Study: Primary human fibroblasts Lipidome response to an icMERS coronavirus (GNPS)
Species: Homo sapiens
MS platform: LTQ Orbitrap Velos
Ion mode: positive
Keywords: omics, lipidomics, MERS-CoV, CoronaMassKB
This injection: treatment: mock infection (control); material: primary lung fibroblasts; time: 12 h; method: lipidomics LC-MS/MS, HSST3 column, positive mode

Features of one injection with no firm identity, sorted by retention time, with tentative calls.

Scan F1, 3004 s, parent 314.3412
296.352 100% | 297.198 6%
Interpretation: Best ion formula, uncertain: C20H44NO+. Some main peaks are unassigned, so the spectrum may be mixed.

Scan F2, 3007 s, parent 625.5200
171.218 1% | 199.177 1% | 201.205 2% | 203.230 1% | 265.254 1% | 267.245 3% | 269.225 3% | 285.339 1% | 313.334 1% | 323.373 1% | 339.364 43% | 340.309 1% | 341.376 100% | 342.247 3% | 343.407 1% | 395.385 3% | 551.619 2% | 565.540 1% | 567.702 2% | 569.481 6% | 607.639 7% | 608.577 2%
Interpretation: Best ion formula, uncertain: C41H69O4+. A better scan would help confirm this.
Fragment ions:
- 341.376 = C23H49O+
- 339.364 = C23H47O+

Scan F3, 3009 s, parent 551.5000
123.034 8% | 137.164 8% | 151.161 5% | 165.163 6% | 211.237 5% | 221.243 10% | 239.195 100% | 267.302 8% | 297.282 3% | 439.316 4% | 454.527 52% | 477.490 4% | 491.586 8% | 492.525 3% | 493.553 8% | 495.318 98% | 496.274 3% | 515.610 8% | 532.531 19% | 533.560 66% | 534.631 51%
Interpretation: The ion is C35H67O4+. A better scan would help confirm this.

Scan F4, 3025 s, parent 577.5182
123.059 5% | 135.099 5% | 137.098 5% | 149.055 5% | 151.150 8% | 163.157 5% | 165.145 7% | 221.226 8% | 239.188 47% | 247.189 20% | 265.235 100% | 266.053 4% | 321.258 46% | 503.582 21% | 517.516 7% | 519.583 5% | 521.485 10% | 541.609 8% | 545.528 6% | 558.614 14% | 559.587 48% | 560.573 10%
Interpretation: The ion is C37H69O4+. A better scan would help confirm this.

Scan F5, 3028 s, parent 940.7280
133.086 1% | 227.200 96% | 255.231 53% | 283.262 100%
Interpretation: Tentatively CCCCCCCCCCCCCCCC(=O)OCCOCCOCCOCCOCCOCCOCCOCCOCCOCCOCCOC(=O)CCCCCCCCCCC or a related isomer (C50H98O14, [M+NH4]+). Class: Glycerolipids.
Fragment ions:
- 283.262 = C18H35O2+
- 255.231 = C16H31O2+
- 227.200 = C14H27O2+
Candidates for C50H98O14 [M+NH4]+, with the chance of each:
- CCCCCCCCCCCCCCCC(=O)OCCOCCOCCOCCOCCOCCOCCOCCOCCOCCOCCOC(=O)CCCCCCCCCCC (37%)
- not listed (63%)

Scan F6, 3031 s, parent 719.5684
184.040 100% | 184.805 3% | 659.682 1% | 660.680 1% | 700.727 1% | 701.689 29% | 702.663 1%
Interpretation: Likely formula C39H79N2O7P ([M+H]+, ion C39H80N2O7P+). A better scan would help confirm this.
Fragment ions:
- 184.040 = C11H6NO2+

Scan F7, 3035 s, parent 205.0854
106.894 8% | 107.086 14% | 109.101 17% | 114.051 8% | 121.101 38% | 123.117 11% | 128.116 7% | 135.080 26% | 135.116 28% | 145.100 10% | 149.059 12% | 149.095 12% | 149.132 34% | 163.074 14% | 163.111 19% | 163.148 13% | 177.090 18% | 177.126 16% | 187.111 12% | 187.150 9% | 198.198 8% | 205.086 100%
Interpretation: The ion is C12H13O3+.

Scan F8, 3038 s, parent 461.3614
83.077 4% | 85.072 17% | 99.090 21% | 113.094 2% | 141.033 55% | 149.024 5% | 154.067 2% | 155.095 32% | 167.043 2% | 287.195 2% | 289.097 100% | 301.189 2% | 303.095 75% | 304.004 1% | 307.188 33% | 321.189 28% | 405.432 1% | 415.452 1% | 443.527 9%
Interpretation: Best ion formula, uncertain: C29H49O4+. A better scan would help confirm this. Some main peaks are unassigned, so the spectrum may be mixed.

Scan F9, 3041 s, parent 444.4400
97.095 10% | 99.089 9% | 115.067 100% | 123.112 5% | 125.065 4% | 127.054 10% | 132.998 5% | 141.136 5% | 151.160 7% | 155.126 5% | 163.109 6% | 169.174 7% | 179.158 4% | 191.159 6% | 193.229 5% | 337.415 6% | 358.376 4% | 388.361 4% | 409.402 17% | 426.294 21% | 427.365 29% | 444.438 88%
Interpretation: Best ion formula, uncertain: C27H58NO3+. A better scan would help confirm this.

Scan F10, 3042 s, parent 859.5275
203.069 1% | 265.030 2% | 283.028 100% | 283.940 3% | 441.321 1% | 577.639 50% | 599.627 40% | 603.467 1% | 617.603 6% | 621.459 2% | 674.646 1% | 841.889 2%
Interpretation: Best ion formula, uncertain: C43H81NaO13P+. A better scan would help confirm this.

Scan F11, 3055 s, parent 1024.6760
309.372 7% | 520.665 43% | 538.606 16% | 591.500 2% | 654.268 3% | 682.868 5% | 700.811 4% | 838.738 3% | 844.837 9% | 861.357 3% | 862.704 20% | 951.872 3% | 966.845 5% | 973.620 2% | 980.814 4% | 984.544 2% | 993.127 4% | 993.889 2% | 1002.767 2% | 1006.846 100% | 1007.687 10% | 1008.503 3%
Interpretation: Best ion formula, uncertain: C52H98NO18+. Another ion of the same compound would help confirm this. Some main peaks are unassigned, so the spectrum may be mixed.

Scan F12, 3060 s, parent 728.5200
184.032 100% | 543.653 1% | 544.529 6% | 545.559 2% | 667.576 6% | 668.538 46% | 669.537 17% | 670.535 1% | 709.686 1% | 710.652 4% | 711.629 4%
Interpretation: Best ion formula, uncertain: C40H75NO8P+. A better scan would help confirm this.

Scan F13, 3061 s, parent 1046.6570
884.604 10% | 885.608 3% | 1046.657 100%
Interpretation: Tentatively iGb3Cer d18:1/16:0, CCCCCCCCCCCCCC=CC(O)C(COC1OC(CO)C(OC2OC(CO)C(O)C(OC3OC(CO)C(O)C(O)C3O)C2O)C(O)C1O)NC(=O)CCCCCCCCCCCCCCC or a related isomer (C52H97NO18, [M+Na]+).
Fragment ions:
- 1046.657 = precursor
- 884.604 = C46H87NNaO13+
Candidates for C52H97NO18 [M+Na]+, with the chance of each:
- CCCCCCCCCCCCCC=CC(O)C(COC1OC(CO)C(OC2OC(CO)C(OC3OC(CO)C(O)C(O)C3O)C(O)C2O)C(O)C1O)NC(=O)CCCCCCCCCCCCCCC (11%)
- iGb3Cer d18:1/16:0, CCCCCCCCCCCCCC=CC(O)C(COC1OC(CO)C(OC2OC(CO)C(O)C(OC3OC(CO)C(O)C(O)C3O)C2O)C(O)C1O)NC(=O)CCCCCCCCCCCCCCC (7%)
- not listed (82%)

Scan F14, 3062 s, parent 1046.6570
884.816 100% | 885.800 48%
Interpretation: Best ion formula, uncertain: C52H97NNaO18+. A better scan would help confirm this.

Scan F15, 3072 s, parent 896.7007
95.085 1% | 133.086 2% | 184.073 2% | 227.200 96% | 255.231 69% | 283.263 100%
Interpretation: Tentatively CCCCCCCCCCCCCCCC(=O)OCCOCCOCCOCCOCCOCCOCCOCCOCCOCCOC(=O)CCCCCCCCCCC or a related isomer (C48H94O13, [M+NH4]+). Class: Glycerolipids.
Fragment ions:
- 283.263 = C18H35O2+
- 255.231 = C16H31O2+
- 227.200 = C14H27O2+
Candidates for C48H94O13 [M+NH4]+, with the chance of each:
- CCCCCCCCCCCCCCCC(=O)OCCOCCOCCOCCOCCOCCOCCOCCOCCOCCOC(=O)CCCCCCCCCCC (62%)
- not listed (38%)

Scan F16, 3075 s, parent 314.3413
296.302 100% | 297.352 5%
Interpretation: Best ion formula, uncertain: C20H44NO+. A better scan would help confirm this.

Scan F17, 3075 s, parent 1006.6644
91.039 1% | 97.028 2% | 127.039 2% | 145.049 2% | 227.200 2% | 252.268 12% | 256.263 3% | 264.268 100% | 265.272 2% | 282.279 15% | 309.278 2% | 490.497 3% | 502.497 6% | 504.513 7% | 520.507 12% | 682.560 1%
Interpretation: Tentatively iGb3Cer d18:1/16:0, CCCCCCCCCCCCCC=CC(O)C(COC1OC(CO)C(OC2OC(CO)C(O)C(OC3OC(CO)C(O)C(O)C3O)C2O)C(O)C1O)NC(=O)CCCCCCCCCCCCCCC or a related isomer (C52H97NO18, [M+H-H2O]+). Class: Sphingolipids.
Fragment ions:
- 504.513 = C34H66NO+
- 502.497 = C34H64NO+
- 282.279 = C18H36NO+
- 264.268 = C18H34N+
- 252.268 = C17H34N+
Candidates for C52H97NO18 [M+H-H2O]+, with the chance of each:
- CCCCCCCCCCCCCC=CC(O)C(COC1OC(CO)C(OC2OC(CO)C(OC3OC(CO)C(O)C(O)C3O)C(O)C2O)C(O)C1O)NC(=O)CCCCCCCCCCCCCCC (24%)
- iGb3Cer d18:1/16:0, CCCCCCCCCCCCCC=CC(O)C(COC1OC(CO)C(OC2OC(CO)C(O)C(OC3OC(CO)C(O)C(O)C3O)C2O)C(O)C1O)NC(=O)CCCCCCCCCCCCCCC (6%)
- CCCCCCCCCCCCCC=CC(O)C(COC1OC(COC2OC(COC3OC(CO)C(O)C(O)C3O)C(O)C(O)C2O)C(O)C(O)C1O)NC(=O)CCCCCCCCCCCCCCC (4%)
- not listed (66%)

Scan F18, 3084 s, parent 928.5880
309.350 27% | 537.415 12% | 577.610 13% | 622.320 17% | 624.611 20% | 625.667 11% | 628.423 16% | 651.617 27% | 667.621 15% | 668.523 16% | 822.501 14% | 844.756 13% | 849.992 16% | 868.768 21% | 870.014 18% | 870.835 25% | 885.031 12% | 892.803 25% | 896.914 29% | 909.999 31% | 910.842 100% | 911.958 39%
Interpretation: Best ion formula, uncertain: C49H87NO13P+.

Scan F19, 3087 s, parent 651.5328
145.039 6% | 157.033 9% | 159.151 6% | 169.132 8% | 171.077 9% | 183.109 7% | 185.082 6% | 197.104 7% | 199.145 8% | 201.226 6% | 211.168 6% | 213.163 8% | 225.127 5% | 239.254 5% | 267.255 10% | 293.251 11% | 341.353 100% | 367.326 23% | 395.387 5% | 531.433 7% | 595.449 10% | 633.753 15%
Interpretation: The ion is C43H71O4+. A better scan would help confirm this. Some main peaks are unassigned, so the spectrum may be mixed.

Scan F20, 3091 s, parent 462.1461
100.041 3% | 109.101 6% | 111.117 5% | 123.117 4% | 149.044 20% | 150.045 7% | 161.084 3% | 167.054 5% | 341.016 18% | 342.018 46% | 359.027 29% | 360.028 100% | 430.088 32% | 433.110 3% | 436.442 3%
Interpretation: Fragments with one fitting formula: 111.117 C8H15+, 109.101 C8H13+. No confident formula. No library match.

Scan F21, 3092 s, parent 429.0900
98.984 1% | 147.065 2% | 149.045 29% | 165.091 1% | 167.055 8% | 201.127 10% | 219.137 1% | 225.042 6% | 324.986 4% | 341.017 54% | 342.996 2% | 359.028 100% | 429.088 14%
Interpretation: Reads as siloxane background ion.

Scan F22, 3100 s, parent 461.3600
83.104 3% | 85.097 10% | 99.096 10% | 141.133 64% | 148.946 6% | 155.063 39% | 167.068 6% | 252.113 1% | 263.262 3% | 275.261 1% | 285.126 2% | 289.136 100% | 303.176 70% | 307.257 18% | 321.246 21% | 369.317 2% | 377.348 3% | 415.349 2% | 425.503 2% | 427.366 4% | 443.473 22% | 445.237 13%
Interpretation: The ion is C29H49O4+. A better scan would help confirm this. Some main peaks are unassigned, so the spectrum may be mixed.
